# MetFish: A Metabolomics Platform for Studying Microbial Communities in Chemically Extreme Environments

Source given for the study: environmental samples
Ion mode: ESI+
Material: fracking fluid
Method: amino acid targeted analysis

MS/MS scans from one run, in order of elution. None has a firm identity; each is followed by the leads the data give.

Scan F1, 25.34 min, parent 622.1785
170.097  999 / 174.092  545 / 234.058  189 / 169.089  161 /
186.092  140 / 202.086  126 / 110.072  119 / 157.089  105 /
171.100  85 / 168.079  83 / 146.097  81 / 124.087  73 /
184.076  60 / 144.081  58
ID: [M+H]+ of C30H31N5O6S2; a weak lead is CN(C)c1cccc2c(S(=O)(=O)NC(Cc3cn(S(=O)(=O)c4cccc5c(N(C)C)cccc45)cn3)C(=O)O)cccc12 or something close to it. Confidence 0.51.
Peak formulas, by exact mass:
  110.072 C5H8N3+
  124.087 C6H10N3+
  144.081 C10H10N+
  146.097 C10H12N+
  157.089 C11H11N+•
  169.089 C12H11N+•
  174.092 C11H12NO+
  186.092 C12H12NO+
  202.086 C12H12NO2+
  234.058 C12H12NO2S+
Ranked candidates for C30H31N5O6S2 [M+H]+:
  0.35 CN(C)c1cccc2c(S(=O)(=O)NC(Cc3cn(S(=O)(=O)c4cccc5c(N(C)C)cccc45)cn3)C(=O)O)cccc12
  0.06 CN(C)c1cccc2c(S(=O)(=O)N(C(Cc3cnc[nH]3)C(=O)O)S(=O)(=O)c3cccc4c(N(C)C)cccc34)cccc12
  0.59 none of these

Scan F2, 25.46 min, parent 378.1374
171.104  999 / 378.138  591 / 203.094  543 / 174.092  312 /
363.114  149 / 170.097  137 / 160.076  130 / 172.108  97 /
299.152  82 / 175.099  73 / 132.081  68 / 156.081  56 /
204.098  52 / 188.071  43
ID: Ion formula probably C19H24NO5S+. Confidence 0.59.
Peak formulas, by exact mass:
  132.081 C9H10N+
  156.081 C11H10N+
  160.076 C10H10NO+
  174.092 C11H12NO+
  188.071 C11H10NO2+
  203.094 C12H13NO2+•
  363.114 C18H21NO5S+•
  378.138 C19H24NO5S+ precursor

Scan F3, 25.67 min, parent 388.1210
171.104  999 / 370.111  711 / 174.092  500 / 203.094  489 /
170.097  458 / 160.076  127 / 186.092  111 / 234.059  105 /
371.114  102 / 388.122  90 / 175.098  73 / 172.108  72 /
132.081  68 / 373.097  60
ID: Ion formula probably C20H22NO5S+. This ion alone may not settle the call. Confidence 0.66.
Peak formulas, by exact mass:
  132.081 C9H10N+
  160.076 C10H10NO+
  174.092 C11H12NO+
  186.092 C12H12NO+
  203.094 C12H13NO2+•
  234.059 C12H12NO2S+
  370.111 C20H20NO4S+ (H2O lost)
  388.122 C20H22NO5S+ precursor

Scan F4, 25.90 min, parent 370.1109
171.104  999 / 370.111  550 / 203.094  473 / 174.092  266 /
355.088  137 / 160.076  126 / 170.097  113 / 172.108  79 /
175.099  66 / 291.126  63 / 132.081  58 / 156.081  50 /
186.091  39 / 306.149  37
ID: [M+H]+ of C20H19NO4S; a weak lead is (4-acetylphenyl) 5-(dimethylamino)naphthalene-1-sulfonate, CC(=O)c1ccc(OS(=O)(=O)c2cccc3c(N(C)C)cccc23)cc1 or something close to it. Confidence 0.52.
Peak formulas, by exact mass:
  132.081 C9H10N+
  156.081 C11H10N+
  160.076 C10H10NO+
  174.092 C11H12NO+
  203.094 C12H13NO2+•
  370.111 C20H20NO4S+ precursor
Ranked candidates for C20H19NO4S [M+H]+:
  0.39 (4-acetylphenyl) 5-(dimethylamino)naphthalene-1-sulfonate, CC(=O)c1ccc(OS(=O)(=O)c2cccc3c(N(C)C)cccc23)cc1
  0.03 CC(=O)c1cccc(OS(=O)(=O)c2cccc3c(N(C)C)cccc23)c1 (in silico)
  0.58 none of these

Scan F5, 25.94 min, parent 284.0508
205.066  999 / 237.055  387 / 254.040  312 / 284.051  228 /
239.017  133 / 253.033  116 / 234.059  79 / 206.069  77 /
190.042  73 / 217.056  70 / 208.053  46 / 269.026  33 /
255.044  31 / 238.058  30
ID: Reads as metal adduct ion. Confidence 0.76.

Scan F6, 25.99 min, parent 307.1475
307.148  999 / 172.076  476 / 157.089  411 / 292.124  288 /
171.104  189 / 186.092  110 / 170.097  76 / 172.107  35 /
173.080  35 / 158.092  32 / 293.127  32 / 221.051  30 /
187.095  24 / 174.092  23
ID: Likely formula C16H22N2O2S ([M+H]+, ion C16H23N2O2S+). Confidence 0.87.
Peak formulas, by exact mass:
  157.089 C11H11N+•
  172.076 C11H10NO+
  174.092 C11H12NO+
  186.092 C12H12NO+
  292.124 C15H20N2O2S+•
  307.148 C16H23N2O2S+ precursor

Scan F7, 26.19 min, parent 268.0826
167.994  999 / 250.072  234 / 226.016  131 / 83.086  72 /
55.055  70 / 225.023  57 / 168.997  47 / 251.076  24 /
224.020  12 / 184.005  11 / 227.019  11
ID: Likely formula C13H17NOS2 ([M+H]+, ion C13H18NOS2+). Likely class: Benzothiazoles. Confidence 0.89.
Peak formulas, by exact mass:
  55.055 C4H7+
  83.086 C6H11+
  167.994 C7H6NS2+
  250.072 C13H16NS2+ (H2O lost)
Ranked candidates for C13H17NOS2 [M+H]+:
  0.23 3-(1,3-benzothiazol-2-ylsulfanylmethyl)pentan-3-ol, CCC(O)(CC)CSc1nc2ccccc2s1
  0.16 1-(1,3-benzothiazol-2-ylsulfanyl)-2,3-dimethylbutan-2-ol, CC(C)C(C)(O)CSc1nc2ccccc2s1
  0.61 none of these

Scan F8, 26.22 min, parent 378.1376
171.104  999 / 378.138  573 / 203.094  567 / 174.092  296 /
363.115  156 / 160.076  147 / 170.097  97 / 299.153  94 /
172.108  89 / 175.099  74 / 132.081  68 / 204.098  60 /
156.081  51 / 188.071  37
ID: Ion formula probably C19H24NO5S+. Confidence 0.59.
Peak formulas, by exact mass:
  132.081 C9H10N+
  156.081 C11H10N+
  160.076 C10H10NO+
  174.092 C11H12NO+
  203.094 C12H13NO2+•
  363.115 C18H21NO5S+•
  378.138 C19H24NO5S+ precursor

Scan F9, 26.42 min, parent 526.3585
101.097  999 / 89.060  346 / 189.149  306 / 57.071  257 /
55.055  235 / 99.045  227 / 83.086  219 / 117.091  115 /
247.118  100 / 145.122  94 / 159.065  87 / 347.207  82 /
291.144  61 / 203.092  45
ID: [M+NH4]+ of C25H48O10; a weak lead is bis[2-[2-(2-butoxyethoxy)ethoxy]ethyl] pentanedioate, CCCCOCCOCCOCCOC(=O)CCCC(=O)OCCOCCOCCOCCCC or something close to it. Confidence 0.50.
Peak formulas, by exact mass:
  55.055 C4H7+
  57.071 C4H9+
  83.086 C6H11+
  89.060 C4H9O2+
  99.045 C5H7O2+
  101.097 C6H13O+
  117.091 C6H13O2+
  145.122 C8H17O2+
  159.065 C7H11O4+
  189.149 C10H21O3+
  203.092 C9H15O5+
Ranked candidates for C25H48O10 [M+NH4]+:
  0.18 bis[2-[2-(2-butoxyethoxy)ethoxy]ethyl] pentanedioate, CCCCOCCOCCOCCOC(=O)CCCC(=O)OCCOCCOCCOCCCC
  0.03 CCCCOCCOCCOCCOC(=O)CCC(CCOCCOCCOCCCC)C(=O)O
  0.79 none of these

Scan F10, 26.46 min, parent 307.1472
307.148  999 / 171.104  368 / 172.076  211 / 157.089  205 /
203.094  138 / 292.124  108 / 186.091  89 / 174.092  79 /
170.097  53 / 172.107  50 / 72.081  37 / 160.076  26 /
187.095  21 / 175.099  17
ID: Likely formula C16H22N2O2S ([M+H]+, ion C16H23N2O2S+). Confidence 0.85.
Peak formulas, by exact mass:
  72.081 C4H10N+
  157.089 C11H11N+•
  160.076 C10H10NO+
  172.076 C11H10NO+
  174.092 C11H12NO+
  186.091 C12H12NO+
  203.094 C12H13NO2+•
  307.148 C16H23N2O2S+ precursor

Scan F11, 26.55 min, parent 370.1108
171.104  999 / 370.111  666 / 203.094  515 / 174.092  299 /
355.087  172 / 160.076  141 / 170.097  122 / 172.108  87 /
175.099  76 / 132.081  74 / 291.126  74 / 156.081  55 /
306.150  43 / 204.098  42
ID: [M+H]+ of C20H19NO4S; a weak lead is (4-acetylphenyl) 5-(dimethylamino)naphthalene-1-sulfonate, CC(=O)c1ccc(OS(=O)(=O)c2cccc3c(N(C)C)cccc23)cc1 or something close to it. Confidence 0.52.
Peak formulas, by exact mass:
  132.081 C9H10N+
  156.081 C11H10N+
  160.076 C10H10NO+
  174.092 C11H12NO+
  203.094 C12H13NO2+•
  306.150 C20H20NO2+ (O2S lost)
  370.111 C20H20NO4S+ precursor
Ranked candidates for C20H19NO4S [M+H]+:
  0.39 (4-acetylphenyl) 5-(dimethylamino)naphthalene-1-sulfonate, CC(=O)c1ccc(OS(=O)(=O)c2cccc3c(N(C)C)cccc23)cc1
  0.03 CC(=O)c1cccc(OS(=O)(=O)c2cccc3c(N(C)C)cccc23)c1 (in silico)
  0.58 none of these

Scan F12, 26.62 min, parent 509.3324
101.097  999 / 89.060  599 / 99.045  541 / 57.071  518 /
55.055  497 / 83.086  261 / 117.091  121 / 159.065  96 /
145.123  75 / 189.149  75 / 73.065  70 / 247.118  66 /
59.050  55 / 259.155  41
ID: [M+H]+ of C25H48O10; a weak lead is bis[2-[2-(2-butoxyethoxy)ethoxy]ethyl] pentanedioate, CCCCOCCOCCOCCOC(=O)CCCC(=O)OCCOCCOCCOCCCC or something close to it. Likely class: Carboxylic acids and derivatives. Confidence 0.52.
Peak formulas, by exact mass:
  55.055 C4H7+
  57.071 C4H9+
  59.050 C3H7O+
  73.065 C4H9O+
  83.086 C6H11+
  89.060 C4H9O2+
  99.045 C5H7O2+
  101.097 C6H13O+
  117.091 C6H13O2+
  145.123 C8H17O2+
  159.065 C7H11O4+
  189.149 C10H21O3+
  247.118 C11H19O6+
  259.155 C13H23O5+
Ranked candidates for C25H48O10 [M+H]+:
  0.31 bis[2-[2-(2-butoxyethoxy)ethoxy]ethyl] pentanedioate, CCCCOCCOCCOCCOC(=O)CCCC(=O)OCCOCCOCCOCCCC
  0.03 CCCCOCCOCCOCCOC(=O)CC(C)C(=O)OCCOCCOCCOCCCC (in silico)
  0.66 none of these

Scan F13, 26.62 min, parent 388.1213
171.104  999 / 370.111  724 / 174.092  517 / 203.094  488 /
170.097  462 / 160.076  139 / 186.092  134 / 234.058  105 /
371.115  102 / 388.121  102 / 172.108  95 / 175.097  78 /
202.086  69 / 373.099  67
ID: Ion formula probably C20H22NO5S+. This ion alone may not settle the call. Confidence 0.87.
Peak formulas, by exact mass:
  160.076 C10H10NO+
  174.092 C11H12NO+
  186.092 C12H12NO+
  202.086 C12H12NO2+
  203.094 C12H13NO2+•
  234.058 C12H12NO2S+
  370.111 C20H20NO4S+ (H2O lost)
  388.121 C20H22NO5S+ precursor

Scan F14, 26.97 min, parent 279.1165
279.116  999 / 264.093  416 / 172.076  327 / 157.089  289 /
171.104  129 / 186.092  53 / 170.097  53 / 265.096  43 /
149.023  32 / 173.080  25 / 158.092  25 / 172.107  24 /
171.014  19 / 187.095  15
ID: [M+H]+ of C14H18N2O2S; a weak lead is 5-(dimethylamino)-N,N-dimethylnaphthalene-1-sulfonamide, CN(C)c1cccc2c(S(=O)(=O)N(C)C)cccc12 or something close to it. Likely class: Naphthalenes. Confidence 0.51.
Peak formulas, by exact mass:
  157.089 C11H11N+•
  172.076 C11H10NO+
  186.092 C12H12NO+ (C2H7NOS lost)
  264.093 C13H16N2O2S+•
  279.116 C14H19N2O2S+ precursor
Ranked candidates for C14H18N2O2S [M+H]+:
  0.18 5-(dimethylamino)-N,N-dimethylnaphthalene-1-sulfonamide, CN(C)c1cccc2c(S(=O)(=O)N(C)C)cccc12
  0.18 5-(dimethylamino)-N-ethylnaphthalene-1-sulfonamide, CCNS(=O)(=O)c1cccc2c(N(C)C)cccc12
  0.64 none of these

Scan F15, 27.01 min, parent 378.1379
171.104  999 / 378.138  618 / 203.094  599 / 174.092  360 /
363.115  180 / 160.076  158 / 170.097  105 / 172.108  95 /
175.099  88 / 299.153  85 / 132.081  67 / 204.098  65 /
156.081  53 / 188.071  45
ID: Ion formula probably C19H24NO5S+. Confidence 0.59.
Peak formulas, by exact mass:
  132.081 C9H10N+
  156.081 C11H10N+
  160.076 C10H10NO+
  174.092 C11H12NO+
  188.071 C11H10NO2+
  203.094 C12H13NO2+•
  363.115 C18H21NO5S+•
  378.138 C19H24NO5S+ precursor

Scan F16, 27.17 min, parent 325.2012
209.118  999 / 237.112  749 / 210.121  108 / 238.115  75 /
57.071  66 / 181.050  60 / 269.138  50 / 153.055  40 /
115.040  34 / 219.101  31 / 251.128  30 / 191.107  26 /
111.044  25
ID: Likely formula C18H28O5 ([M+H]+, ion C18H29O5+). Confidence 0.82.
Peak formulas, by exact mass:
  57.071 C4H9+
  181.050 C9H9O4+
  209.118 C12H17O3+
  237.112 C13H17O4+ (C5H12O lost)

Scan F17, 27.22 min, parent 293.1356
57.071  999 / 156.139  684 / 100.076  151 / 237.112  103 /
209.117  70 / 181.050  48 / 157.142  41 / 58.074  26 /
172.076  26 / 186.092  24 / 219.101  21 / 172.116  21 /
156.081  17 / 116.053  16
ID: By mass alone: 100.076 C5H10NO+.

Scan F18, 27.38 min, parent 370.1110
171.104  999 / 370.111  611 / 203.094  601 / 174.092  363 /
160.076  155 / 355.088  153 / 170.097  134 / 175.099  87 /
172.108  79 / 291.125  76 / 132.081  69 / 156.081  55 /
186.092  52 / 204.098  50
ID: [M+H]+ of C20H19NO4S; a weak lead is (4-acetylphenyl) 5-(dimethylamino)naphthalene-1-sulfonate, CC(=O)c1ccc(OS(=O)(=O)c2cccc3c(N(C)C)cccc23)cc1 or something close to it. Confidence 0.52.
Peak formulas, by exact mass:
  132.081 C9H10N+
  156.081 C11H10N+
  160.076 C10H10NO+
  174.092 C11H12NO+
  186.092 C12H12NO+
  203.094 C12H13NO2+•
  370.111 C20H20NO4S+ precursor
Ranked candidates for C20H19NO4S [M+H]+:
  0.39 (4-acetylphenyl) 5-(dimethylamino)naphthalene-1-sulfonate, CC(=O)c1ccc(OS(=O)(=O)c2cccc3c(N(C)C)cccc23)cc1
  0.03 CC(=O)c1cccc(OS(=O)(=O)c2cccc3c(N(C)C)cccc23)c1 (in silico)
  0.58 none of these

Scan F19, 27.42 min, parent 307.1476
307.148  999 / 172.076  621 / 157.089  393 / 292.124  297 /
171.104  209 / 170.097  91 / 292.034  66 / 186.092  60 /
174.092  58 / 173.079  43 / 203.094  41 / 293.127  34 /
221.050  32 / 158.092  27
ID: Likely formula C16H22N2O2S ([M+H]+, ion C16H23N2O2S+). Likely class: Naphthalenes. Confidence 0.87.
Peak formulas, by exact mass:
  157.089 C11H11N+•
  172.076 C11H10NO+
  174.092 C11H12NO+
  186.092 C12H12NO+
  307.148 C16H23N2O2S+ precursor

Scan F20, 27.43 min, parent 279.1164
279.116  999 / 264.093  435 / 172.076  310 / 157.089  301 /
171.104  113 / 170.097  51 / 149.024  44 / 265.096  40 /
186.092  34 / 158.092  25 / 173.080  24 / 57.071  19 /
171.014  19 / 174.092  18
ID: [M+H]+ of C14H18N2O2S; a weak lead is 5-(dimethylamino)-N,N-dimethylnaphthalene-1-sulfonamide, CN(C)c1cccc2c(S(=O)(=O)N(C)C)cccc12 or something close to it. Confidence 0.51.
Peak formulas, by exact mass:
  57.071 C4H9+
  157.089 C11H11N+•
  172.076 C11H10NO+
  174.092 C11H12NO+
  186.092 C12H12NO+ (C2H7NOS lost)
  264.093 C13H16N2O2S+•
  279.116 C14H19N2O2S+ precursor
Ranked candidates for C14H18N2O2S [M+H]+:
  0.18 5-(dimethylamino)-N,N-dimethylnaphthalene-1-sulfonamide, CN(C)c1cccc2c(S(=O)(=O)N(C)C)cccc12
  0.18 5-(dimethylamino)-N-ethylnaphthalene-1-sulfonamide, CCNS(=O)(=O)c1cccc2c(N(C)C)cccc12
  0.64 none of these

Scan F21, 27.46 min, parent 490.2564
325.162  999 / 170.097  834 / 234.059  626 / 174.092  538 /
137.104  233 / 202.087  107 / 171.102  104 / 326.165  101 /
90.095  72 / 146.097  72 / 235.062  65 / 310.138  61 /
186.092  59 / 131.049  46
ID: By mass alone: 174.092 C11H12NO+, 146.097 C10H12N+.

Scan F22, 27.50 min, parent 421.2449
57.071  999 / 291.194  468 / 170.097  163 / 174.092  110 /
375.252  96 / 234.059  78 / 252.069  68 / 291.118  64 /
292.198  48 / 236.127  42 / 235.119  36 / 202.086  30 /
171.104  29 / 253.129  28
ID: Likely formula C21H32N4O5 ([M+H]+, ion C21H33N4O5+). Confidence 0.84.
Peak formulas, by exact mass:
  57.071 C4H9+
  174.092 C11H12NO+
  291.194 C16H25N3O2+•
Ranked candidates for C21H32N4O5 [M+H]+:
  0.20 CC(C)(C)C(=O)Nc1cc(NC(=O)C(C)(C)C)c([N+](=O)[O-])cc1NC(=O)C(C)(C)C (in silico)
  0.80 none of these

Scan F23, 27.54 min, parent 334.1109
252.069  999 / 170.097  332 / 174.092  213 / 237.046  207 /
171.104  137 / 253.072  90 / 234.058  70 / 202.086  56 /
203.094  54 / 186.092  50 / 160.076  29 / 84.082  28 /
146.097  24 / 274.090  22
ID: Reads as calcium adduct ion (CaC11H24N3O4S+). Confidence 0.54.

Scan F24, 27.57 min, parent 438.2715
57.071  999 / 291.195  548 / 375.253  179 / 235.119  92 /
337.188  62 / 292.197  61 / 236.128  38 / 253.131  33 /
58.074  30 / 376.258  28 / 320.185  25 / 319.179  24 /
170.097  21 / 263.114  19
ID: Likely formula C21H32N4O5 ([M+NH4]+, ion C21H36N5O5+). Confidence 0.84.
Peak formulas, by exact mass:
  57.071 C4H9+
  235.119 C11H15N4O2+
  291.195 C16H25N3O2+•
  337.188 C16H25N4O4+
Ranked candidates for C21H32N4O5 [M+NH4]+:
  0.13 CC(C)(C)C(=O)Nc1cc(NC(=O)C(C)(C)C)c([N+](=O)[O-])cc1NC(=O)C(C)(C)C (in silico)
  0.87 none of these

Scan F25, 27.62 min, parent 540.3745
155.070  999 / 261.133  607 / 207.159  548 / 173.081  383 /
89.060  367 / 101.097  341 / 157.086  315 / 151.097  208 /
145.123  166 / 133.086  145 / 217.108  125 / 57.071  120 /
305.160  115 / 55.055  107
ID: [M+NH4]+ of C26H50O10; a weak lead is bis[2-[2-(2-butoxyethoxy)ethoxy]ethyl] hexanedioate, CCCCOCCOCCOCCOC(=O)CCCCC(=O)OCCOCCOCCOCCCC or something close to it. Confidence 0.52.
Peak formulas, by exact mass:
  55.055 C4H7+
  57.071 C4H9+
  89.060 C4H9O2+
  101.097 C6H13O+
  133.086 C6H13O3+
  145.123 C8H17O2+
  151.097 C6H15O4+
  155.070 C8H11O3+
  157.086 C8H13O3+
  173.081 C8H13O4+
  207.159 C10H23O4+
  217.108 C10H17O5+
  261.133 C12H21O6+
Ranked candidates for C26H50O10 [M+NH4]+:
  0.29 bis[2-[2-(2-butoxyethoxy)ethoxy]ethyl] hexanedioate, CCCCOCCOCCOCCOC(=O)CCCCC(=O)OCCOCCOCCOCCCC
  0.71 none of these

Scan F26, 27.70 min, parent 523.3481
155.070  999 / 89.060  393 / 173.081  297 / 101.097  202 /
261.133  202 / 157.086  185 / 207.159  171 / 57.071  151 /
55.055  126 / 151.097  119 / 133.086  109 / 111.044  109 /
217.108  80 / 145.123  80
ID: [M+H]+ of C26H50O10; a weak lead is bis[2-[2-(2-butoxyethoxy)ethoxy]ethyl] hexanedioate, CCCCOCCOCCOCCOC(=O)CCCCC(=O)OCCOCCOCCOCCCC or something close to it. Likely class: Organooxygen compounds. Confidence 0.53.
Peak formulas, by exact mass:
  55.055 C4H7+
  57.071 C4H9+
  89.060 C4H9O2+
  101.097 C6H13O+
  111.044 C6H7O2+
  133.086 C6H13O3+
  145.123 C8H17O2+
  151.097 C6H15O4+
  155.070 C8H11O3+
  157.086 C8H13O3+
  173.081 C8H13O4+
  207.159 C10H23O4+
  217.108 C10H17O5+
Ranked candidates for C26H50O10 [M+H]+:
  0.44 bis[2-[2-(2-butoxyethoxy)ethoxy]ethyl] hexanedioate, CCCCOCCOCCOCCOC(=O)CCCCC(=O)OCCOCCOCCOCCCC
  0.56 none of these

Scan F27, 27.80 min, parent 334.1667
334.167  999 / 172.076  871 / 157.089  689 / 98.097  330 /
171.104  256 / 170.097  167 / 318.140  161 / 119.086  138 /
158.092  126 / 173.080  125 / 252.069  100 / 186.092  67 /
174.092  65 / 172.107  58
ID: Likely formula C18H24N2O2S ([M+H]+, ion C18H25N2O2S+). What was isolated is the M+1 isotope of that ion. Confidence 0.91.

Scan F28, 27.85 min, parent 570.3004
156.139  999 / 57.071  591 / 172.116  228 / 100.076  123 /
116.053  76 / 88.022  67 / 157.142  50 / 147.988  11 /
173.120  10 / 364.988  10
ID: By mass alone: 156.139 C9H18NO+, 100.076 C5H10NO+.

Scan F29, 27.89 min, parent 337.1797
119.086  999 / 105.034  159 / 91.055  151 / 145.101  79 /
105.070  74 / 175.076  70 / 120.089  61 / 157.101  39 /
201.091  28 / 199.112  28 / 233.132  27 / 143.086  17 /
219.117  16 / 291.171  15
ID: Likely formula C22H24O3 ([M+H]+, ion C22H25O3+). Confidence 0.81.
Peak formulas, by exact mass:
  91.055 C7H7+
  105.034 C7H5O+
  105.070 C8H9+
  119.086 C9H11+
  145.101 C11H13+
  175.076 C11H11O2+
